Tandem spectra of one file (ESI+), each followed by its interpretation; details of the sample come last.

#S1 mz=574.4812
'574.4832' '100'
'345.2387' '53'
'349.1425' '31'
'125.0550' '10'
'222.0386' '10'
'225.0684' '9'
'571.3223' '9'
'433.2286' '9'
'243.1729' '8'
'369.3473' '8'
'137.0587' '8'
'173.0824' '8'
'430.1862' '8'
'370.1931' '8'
Ion formula probably C36H64NO4+. This scan alone may not settle the call. RT 751 s.

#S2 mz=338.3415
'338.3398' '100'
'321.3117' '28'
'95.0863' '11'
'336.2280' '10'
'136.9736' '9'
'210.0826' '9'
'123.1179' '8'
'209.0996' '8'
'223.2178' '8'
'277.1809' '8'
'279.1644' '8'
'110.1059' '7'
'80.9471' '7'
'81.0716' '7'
The ion is C22H44NO+. This scan alone may not settle the call. RT 752 s.

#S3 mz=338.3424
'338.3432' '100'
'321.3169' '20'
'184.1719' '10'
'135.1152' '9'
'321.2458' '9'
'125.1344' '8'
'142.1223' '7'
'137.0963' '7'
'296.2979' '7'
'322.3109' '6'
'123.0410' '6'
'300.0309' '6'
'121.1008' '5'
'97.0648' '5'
Ion formula probably C22H44NO+. This scan alone may not settle the call. RT 753 s.

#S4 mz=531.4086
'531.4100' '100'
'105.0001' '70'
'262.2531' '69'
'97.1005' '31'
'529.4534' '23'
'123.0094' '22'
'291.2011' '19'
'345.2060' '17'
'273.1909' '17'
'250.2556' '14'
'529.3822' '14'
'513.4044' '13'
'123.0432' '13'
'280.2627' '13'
[M+H]+ of C30H58O5S; probably CCCCCCCCCCCCOC(=O)CCSCCC(=O)OCCCCCCC(O)CCCCC or a near isomer. RT 754 s.

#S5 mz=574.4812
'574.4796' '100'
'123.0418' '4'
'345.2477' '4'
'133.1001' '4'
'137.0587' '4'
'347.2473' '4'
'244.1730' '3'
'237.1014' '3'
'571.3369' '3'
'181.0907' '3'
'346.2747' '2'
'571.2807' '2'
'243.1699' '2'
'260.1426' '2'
Ion formula probably C36H64NO4+. This scan alone may not settle the call. RT 754 s.

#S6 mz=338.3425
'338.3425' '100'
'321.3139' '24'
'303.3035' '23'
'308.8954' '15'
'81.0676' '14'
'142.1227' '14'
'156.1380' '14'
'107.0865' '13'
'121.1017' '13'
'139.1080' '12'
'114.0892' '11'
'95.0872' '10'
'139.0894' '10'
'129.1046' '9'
Ion formula probably C22H44NO+. RT 755 s.

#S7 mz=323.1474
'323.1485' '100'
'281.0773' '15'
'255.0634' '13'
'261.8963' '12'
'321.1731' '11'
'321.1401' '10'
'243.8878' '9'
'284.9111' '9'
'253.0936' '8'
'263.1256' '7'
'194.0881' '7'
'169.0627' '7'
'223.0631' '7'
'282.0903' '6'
Losses from the precursor: C2H4O2 to 263.1256. RT 756 s.

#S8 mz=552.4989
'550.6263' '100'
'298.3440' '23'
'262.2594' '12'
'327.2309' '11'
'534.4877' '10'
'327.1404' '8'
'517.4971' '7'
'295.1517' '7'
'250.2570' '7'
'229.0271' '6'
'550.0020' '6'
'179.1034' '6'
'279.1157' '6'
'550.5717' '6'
Ion formula probably C34H66NO4+. Some main peaks are unassigned, so the spectrum may be mixed. RT 757 s.

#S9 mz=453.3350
'453.3354' '100'
'187.0369' '64' [C9H8NaO3+]
'188.0396' '4'
'451.2367' '3'
'123.0419' '2'
'189.0470' '1'
'451.2830' '1'
'109.0248' '1'
Ion formula probably C28H46NaO3+. RT 757 s.
Structure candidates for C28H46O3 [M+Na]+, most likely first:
  Cc1c(O)cc2c(c1C=O)OC(C)(CCCC(C)CCCC(C)CCCC(C)C)CC2, p=0.11
  Cc1cc(O)c(C=O)c2c1OC(C)(CCCC(C)CCCC(C)CCCC(C)C)CC2, p=0.10
  CC(=O)c1c(O)ccc2c1OC(C)(CCCC(C)CCCC(C)CCCC(C)C)CC2, p=0.06
  CC(=O)c1cc2c(cc1O)OC(C)(CCCC(C)CCCC(C)CCCC(C)C)CC2, p=0.04
  not listed, p=0.69

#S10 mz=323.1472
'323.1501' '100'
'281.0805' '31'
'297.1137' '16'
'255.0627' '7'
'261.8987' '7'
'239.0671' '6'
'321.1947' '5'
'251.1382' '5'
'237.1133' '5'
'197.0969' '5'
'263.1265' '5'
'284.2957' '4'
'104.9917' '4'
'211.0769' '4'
Losses from the precursor: C2H4O2 to 263.1265. RT 758 s.

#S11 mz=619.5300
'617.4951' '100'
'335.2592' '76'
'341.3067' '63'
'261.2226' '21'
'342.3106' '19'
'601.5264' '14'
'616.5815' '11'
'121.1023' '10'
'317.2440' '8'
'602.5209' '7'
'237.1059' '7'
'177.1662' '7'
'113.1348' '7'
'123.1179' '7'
Ion formula probably C39H71O5+. This scan alone may not settle the call. RT 759 s.

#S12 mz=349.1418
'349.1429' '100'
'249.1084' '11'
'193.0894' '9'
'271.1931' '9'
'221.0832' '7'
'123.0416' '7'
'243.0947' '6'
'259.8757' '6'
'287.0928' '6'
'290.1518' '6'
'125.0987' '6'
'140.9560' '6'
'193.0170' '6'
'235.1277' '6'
Not annotated. RT 759 s.

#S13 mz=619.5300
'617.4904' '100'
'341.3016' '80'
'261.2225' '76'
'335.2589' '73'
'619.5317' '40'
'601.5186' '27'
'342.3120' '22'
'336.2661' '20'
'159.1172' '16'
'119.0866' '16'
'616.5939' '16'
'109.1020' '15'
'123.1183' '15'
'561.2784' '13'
Ion formula probably C39H71O5+. This scan alone may not settle the call. RT 759 s.

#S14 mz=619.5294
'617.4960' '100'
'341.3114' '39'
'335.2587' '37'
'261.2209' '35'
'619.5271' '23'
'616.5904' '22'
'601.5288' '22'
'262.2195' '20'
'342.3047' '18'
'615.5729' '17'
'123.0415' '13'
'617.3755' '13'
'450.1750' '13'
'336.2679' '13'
Ion formula probably C39H71O5+. Some main peaks are unassigned, so the spectrum may be mixed. RT 761 s.

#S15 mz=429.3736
'429.3727' '100' [C29H49O2+ precursor]
'165.0914' '49' [C10H13O2+]
'137.0948' '11'
'427.1975' '11'
'205.1226' '10' [C13H17O2+]
'167.0697' '9'
'151.0756' '9' [C9H11O2+]
'427.3556' '7'
'177.0920' '7'
'427.2395' '7'
'177.1293' '7'
'85.1012' '5' [C6H13+]
'163.1117' '5' [C11H15O+]
'219.1407' '5'
Ion formula probably C29H49O2+. RT 762 s.

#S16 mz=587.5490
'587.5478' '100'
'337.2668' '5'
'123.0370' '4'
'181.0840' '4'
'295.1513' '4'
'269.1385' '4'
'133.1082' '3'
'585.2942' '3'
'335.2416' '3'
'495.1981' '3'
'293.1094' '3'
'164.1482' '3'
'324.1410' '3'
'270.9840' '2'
Ion formula probably C36H72N2NaO2+. This ion alone may not settle the call. RT 762 s.

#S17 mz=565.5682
'565.5679' '100' [C36H73N2O2+ precursor]
'282.2796' '84' [C18H36NO+]
'310.3100' '82' [C20H40NO+]
'299.3095' '19'
'281.2964' '16'
'327.3336' '16'
'309.3245' '15'
'283.2843' '13'
'311.3135' '12'
'563.4227' '6'
'226.9511' '4'
'328.3479' '4'
'123.0394' '4'
'265.0882' '4'
[M+H]+ of C36H72N2O2; probably N-[2-(hexadecanoylamino)ethyl]octadecanamide, CCCCCCCCCCCCCCCCCC(=O)NCCNC(=O)CCCCCCCCCCCCCCC or a near isomer. This scan alone may not settle the call. RT 764 s.
Structure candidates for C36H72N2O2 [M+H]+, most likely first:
  N-[2-(hexadecanoylamino)ethyl]octadecanamide, CCCCCCCCCCCCCCCCCC(=O)NCCNC(=O)CCCCCCCCCCCCCCC, p=0.74
  not listed, p=0.26

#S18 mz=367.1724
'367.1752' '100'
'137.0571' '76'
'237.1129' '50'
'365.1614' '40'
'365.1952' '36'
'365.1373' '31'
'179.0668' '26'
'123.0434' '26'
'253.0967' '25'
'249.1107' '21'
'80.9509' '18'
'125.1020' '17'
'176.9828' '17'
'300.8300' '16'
Unassigned. RT 764 s.

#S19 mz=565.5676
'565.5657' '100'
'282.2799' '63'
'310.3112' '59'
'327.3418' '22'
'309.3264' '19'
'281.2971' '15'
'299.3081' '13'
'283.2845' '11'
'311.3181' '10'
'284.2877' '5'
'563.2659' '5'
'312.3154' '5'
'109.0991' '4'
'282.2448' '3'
The ion is C36H73N2O2+. This scan alone may not settle the call. RT 765 s.

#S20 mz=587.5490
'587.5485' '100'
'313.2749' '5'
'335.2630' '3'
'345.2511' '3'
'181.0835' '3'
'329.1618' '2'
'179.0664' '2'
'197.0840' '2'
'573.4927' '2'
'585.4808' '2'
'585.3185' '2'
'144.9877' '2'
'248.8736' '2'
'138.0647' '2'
Ion formula probably C36H72N2NaO2+. This ion alone may not settle the call. RT 765 s.

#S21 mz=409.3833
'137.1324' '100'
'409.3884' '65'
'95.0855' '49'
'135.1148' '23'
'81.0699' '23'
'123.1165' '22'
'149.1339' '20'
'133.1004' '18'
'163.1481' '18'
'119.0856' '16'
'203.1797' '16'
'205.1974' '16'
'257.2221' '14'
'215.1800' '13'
Candidate ion formulas, none certain: C30H49+ (score 0.71, explains 52%). Under C30H49+: assigned ions: 215.1800 C16H23+, 203.1797 C15H23+, 163.1481 C12H19+, 137.1324 C10H17+, 133.1004 C10H13+, 123.1165 C9H15+, 119.0856 C9H11+, 95.0855 C7H11+, 81.0699 C6H9+. RT 765 s.

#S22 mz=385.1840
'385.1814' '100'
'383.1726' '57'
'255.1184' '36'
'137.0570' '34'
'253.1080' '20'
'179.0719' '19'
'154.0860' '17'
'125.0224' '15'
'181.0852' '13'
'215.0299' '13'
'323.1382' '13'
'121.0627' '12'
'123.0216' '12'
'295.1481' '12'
Small ions: 154.0860 C8H12NO2+. RT 765 s.

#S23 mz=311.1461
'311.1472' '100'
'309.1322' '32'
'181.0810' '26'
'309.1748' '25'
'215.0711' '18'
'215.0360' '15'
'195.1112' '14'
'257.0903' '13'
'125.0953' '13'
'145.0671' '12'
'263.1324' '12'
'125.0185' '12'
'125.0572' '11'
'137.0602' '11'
Ion formula probably C14H24NaO6+. This scan alone may not settle the call. RT 765 s.

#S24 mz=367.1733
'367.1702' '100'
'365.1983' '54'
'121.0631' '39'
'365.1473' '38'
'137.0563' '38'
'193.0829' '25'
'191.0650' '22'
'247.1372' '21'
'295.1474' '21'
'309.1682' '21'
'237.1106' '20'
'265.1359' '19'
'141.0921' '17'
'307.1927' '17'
Unassigned. RT 765 s.

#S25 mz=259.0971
'259.0973' '100' [C15H15O4+ precursor]
'229.0499' '17' [C13H9O4+]
'205.0494' '10' [C11H9O4+]
'227.0720' '9'
'243.0659' '8' [C14H11O4+]
'217.0503' '7'
'189.0559' '5'
'244.0713' '4'
'230.0552' '3'
'201.0546' '3' [C12H9O3+]
'161.0605' '3' [C10H9O2+]
'217.0863' '3' [C13H13O3+]
'213.0545' '2' [C13H9O3+]
'228.0756' '2'
Likely formula C15H14O4 ([M+H]+, ion C15H15O4+). RT 766 s.
Structure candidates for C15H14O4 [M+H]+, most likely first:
  Xanthoxyletin, COc1c2c(cc3oc(=O)ccc13)OC(C)(C)C=C2, p=0.24
  5-Methoxyseselin, COc1cc2c(c3oc(=O)ccc13)C=CC(C)(C)O2, p=0.07
  not listed, p=0.69

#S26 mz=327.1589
'327.1587' '100' [C20H23O4+ precursor]
'239.0701' '41' [C15H11O3+]
'271.0956' '37' [C16H15O4+]
'297.1126' '31' [C18H17O4+]
'285.1110' '18' [C17H17O4+]
'241.0499' '15' [C14H9O4+]
'259.0978' '13'
'255.0638' '12'
'253.0825' '9'
'183.0783' '9'
'325.1561' '8'
'213.0532' '8'
'123.0415' '7'
'261.8991' '7'
Likely formula C20H22O4 ([M+H]+, ion C20H23O4+). RT 766 s.
Structure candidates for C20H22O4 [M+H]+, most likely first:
  Dentatin, C=CC(C)(C)c1c2c(c(OC)c3ccc(=O)oc13)C=CC(C)(C)O2, p=0.33
  CC=CCc1c(C=Cc2ccc(O)c(OC)c2)cc(O)cc1OC, p=0.08
  not listed, p=0.59

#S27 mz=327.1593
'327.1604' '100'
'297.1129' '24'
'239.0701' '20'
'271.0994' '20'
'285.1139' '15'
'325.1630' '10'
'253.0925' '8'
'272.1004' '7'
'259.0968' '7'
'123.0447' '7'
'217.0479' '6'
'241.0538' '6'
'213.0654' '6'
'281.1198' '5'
Likely formula C20H22O4 ([M+H]+, ion C20H23O4+). RT 767 s.

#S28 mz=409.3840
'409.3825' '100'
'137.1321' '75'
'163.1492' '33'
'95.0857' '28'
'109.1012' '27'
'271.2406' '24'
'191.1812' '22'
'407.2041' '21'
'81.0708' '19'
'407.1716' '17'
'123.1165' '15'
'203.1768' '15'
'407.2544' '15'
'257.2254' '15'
The ion is C30H49+. This scan alone may not settle the call. RT 767 s.

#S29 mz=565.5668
'282.2790' '100' [C18H36NO+]
'310.3101' '93' [C20H40NO+]
'565.5666' '78' [C36H73N2O2+ precursor]
'311.3139' '24'
'283.2834' '19'
'299.3045' '19' [C18H39N2O+]
'281.2972' '16'
'309.3273' '15'
'327.3373' '10' [C20H43N2O+]
'328.3465' '4'
'284.2872' '3'
'548.5020' '3'
'312.3181' '2'
[M+H]+ of C36H72N2O2; probably N-[2-(hexadecanoylamino)ethyl]octadecanamide, CCCCCCCCCCCCCCCCCC(=O)NCCNC(=O)CCCCCCCCCCCCCCC or a near isomer. RT 768 s.
Structure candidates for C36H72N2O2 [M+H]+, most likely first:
  N-[2-(hexadecanoylamino)ethyl]octadecanamide, CCCCCCCCCCCCCCCCCC(=O)NCCNC(=O)CCCCCCCCCCCCCCC, p=0.73
  not listed, p=0.27

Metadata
Species: Citrus sinensis
Instrument: maXis 4G
Preparation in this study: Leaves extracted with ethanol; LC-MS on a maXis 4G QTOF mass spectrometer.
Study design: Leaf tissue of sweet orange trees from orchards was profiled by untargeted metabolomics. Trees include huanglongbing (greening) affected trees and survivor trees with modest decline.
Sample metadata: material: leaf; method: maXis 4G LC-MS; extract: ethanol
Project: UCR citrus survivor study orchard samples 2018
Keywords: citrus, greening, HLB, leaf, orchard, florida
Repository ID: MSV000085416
